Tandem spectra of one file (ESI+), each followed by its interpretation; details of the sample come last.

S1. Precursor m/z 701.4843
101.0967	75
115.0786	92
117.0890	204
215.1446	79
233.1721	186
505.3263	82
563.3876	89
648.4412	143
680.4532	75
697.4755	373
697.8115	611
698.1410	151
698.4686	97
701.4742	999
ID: Low-mass fragments fit 101.0967 C6H13O+. Elutes at 572 s.

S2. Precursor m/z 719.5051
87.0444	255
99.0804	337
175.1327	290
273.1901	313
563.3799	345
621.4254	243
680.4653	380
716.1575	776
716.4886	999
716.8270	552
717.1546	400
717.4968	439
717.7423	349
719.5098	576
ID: Low-mass fragments fit 99.0804 C6H11O+, 87.0444 C4H7O2+. Elutes at 593 s.

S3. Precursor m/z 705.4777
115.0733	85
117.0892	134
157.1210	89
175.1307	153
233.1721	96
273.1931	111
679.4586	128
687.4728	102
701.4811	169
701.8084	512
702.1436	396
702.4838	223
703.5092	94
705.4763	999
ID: Not annotated. Elutes at 595 s.

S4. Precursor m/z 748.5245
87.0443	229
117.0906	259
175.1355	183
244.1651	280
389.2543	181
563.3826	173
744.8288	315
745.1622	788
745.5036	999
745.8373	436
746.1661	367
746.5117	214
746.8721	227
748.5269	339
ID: Low-mass fragments fit 117.0906 C6H13O2+, 87.0443 C4H7O2+. Elutes at 586 s.

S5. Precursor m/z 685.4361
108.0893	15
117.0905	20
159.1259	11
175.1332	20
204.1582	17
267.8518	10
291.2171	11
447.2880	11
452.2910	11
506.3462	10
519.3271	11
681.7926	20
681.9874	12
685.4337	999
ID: Composition C42H63NaO4P+; not identified further. Another ion of the same compound would help confirm this. Elutes at 600 s.

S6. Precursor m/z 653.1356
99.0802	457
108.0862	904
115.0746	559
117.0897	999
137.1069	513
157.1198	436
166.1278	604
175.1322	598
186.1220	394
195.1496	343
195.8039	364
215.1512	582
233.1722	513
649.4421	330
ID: Low-mass fragments fit 137.1069 C8H13N2+, 99.0802 C6H11O+. Elutes at 571 s.

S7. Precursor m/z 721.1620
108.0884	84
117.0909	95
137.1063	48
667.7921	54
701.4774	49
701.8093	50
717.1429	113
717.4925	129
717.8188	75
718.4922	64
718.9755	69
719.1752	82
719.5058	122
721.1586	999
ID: Low-mass fragments fit 117.0909 C6H13O2+. Elutes at 586 s.

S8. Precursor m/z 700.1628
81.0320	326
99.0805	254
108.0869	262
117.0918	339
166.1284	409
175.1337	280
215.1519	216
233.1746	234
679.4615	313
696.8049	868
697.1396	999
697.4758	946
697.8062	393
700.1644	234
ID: Low-mass fragments fit 99.0805 C6H11O+. Elutes at 578 s.

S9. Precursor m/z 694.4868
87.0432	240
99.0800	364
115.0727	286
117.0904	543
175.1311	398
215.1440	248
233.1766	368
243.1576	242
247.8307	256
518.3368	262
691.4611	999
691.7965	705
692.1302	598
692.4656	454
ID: Low-mass fragments fit 87.0432 C4H7O2+. Elutes at 575 s.

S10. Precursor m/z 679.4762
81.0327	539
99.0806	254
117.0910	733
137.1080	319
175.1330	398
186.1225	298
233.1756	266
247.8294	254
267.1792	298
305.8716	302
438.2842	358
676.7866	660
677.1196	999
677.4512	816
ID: Low-mass fragments fit 117.0910 C6H13O2+, 99.0806 C6H11O+. Elutes at 579 s.

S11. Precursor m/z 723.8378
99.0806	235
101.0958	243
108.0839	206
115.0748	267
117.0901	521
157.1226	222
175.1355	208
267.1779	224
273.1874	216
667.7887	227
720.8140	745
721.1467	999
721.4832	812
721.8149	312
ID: Low-mass fragments fit 157.1226 C9H17O2+, 101.0958 C6H13O+, 99.0806 C6H11O+. Elutes at 567 s.

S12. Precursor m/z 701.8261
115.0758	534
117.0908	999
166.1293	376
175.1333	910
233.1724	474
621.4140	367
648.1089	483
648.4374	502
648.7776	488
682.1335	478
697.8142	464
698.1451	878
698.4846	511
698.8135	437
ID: Low-mass fragments fit 117.0908 C6H13O2+, 115.0758 C6H11O2+. Elutes at 571 s.

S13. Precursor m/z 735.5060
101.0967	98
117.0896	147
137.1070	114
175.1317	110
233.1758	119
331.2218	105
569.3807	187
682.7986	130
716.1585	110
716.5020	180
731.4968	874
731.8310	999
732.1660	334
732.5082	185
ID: Best ion formula, uncertain: C42H71O10+. This scan alone may not settle the call. Much of the strong signal is not assigned to this ion. Elutes at 579 s.

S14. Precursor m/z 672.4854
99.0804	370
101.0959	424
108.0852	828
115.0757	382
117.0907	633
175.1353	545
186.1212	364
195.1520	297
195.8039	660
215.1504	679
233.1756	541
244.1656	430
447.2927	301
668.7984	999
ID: Low-mass fragments fit 117.0907 C6H13O2+, 115.0757 C6H11O2+, 101.0959 C6H13O+. Elutes at 583 s.

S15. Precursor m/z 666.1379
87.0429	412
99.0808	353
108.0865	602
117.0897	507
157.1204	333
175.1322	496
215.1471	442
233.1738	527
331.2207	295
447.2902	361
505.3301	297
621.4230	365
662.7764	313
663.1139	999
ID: Low-mass fragments fit 99.0808 C6H11O+. Elutes at 572 s.

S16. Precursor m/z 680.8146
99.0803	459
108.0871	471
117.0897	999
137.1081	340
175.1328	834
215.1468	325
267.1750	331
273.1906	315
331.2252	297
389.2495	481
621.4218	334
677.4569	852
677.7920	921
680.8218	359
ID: Low-mass fragments fit 99.0803 C6H11O+. Elutes at 568 s.

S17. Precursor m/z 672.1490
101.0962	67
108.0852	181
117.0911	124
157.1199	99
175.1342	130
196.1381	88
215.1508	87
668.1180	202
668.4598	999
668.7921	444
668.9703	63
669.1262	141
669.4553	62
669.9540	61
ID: Low-mass fragments fit 117.0911 C6H13O2+, 101.0962 C6H13O+. Elutes at 581 s.

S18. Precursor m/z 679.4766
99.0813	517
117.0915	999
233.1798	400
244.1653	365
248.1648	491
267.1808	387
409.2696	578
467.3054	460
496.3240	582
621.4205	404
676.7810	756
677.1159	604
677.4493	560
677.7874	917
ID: Low-mass fragments fit 117.0915 C6H13O2+. Elutes at 579 s.

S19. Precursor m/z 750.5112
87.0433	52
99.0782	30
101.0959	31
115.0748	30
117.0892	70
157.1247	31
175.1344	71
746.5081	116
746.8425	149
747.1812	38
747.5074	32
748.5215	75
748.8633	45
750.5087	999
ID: Low-mass fragments fit 101.0959 C6H13O+, 87.0433 C4H7O2+. Elutes at 579 s.

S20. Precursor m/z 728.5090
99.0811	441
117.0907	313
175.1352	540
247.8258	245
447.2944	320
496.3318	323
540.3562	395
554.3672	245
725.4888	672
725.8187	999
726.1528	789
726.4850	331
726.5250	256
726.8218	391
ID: Low-mass fragments fit 117.0907 C6H13O2+. Elutes at 584 s.

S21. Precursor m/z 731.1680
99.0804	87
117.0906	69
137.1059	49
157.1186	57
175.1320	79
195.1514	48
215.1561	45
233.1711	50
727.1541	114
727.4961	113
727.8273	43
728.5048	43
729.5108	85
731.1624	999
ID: Low-mass fragments fit 117.0906 C6H13O2+, 99.0804 C6H11O+. Elutes at 566 s.

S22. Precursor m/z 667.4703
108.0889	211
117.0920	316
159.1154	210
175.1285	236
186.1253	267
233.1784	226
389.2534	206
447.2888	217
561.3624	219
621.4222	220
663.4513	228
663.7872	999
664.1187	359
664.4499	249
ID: No confident match or formula. Elutes at 565 s.

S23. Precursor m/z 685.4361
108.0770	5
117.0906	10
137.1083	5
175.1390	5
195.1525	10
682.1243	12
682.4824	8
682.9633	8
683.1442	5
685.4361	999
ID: Composition C42H63NaO4P+; not identified further. Another ion of the same compound would help confirm this. Elutes at 602 s.

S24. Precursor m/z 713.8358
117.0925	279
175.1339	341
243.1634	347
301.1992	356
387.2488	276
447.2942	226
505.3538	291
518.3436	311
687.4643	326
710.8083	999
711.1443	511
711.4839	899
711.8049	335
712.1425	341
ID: Unknown. Elutes at 586 s.

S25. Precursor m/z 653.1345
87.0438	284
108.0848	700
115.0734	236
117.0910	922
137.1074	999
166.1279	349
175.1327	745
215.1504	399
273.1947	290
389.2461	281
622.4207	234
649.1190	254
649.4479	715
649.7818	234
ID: Low-mass fragments fit 137.1074 C8H13N2+, 117.0910 C6H13O2+, 87.0438 C4H7O2+. Elutes at 569 s.

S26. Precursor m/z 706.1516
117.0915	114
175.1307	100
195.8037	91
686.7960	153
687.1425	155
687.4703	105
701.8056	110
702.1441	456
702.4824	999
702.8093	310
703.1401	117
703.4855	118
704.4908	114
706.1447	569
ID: Low-mass fragments fit 117.0915 C6H13O2+. Elutes at 588 s.

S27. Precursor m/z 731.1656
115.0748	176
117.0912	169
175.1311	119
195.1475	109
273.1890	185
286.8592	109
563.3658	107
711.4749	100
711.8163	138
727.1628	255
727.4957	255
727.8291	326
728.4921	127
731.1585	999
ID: Low-mass fragments fit 117.0912 C6H13O2+. Elutes at 564 s.

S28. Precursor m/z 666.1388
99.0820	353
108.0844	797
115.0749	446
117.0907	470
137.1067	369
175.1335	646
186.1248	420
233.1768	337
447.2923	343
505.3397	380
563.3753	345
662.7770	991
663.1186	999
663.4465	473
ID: Low-mass fragments fit 137.1067 C8H13N2+, 117.0907 C6H13O2+. Elutes at 570 s.

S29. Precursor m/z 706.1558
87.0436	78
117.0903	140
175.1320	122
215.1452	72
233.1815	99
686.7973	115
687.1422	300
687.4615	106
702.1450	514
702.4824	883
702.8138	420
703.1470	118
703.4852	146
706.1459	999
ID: Low-mass fragments fit 87.0436 C4H7O2+. Elutes at 590 s.
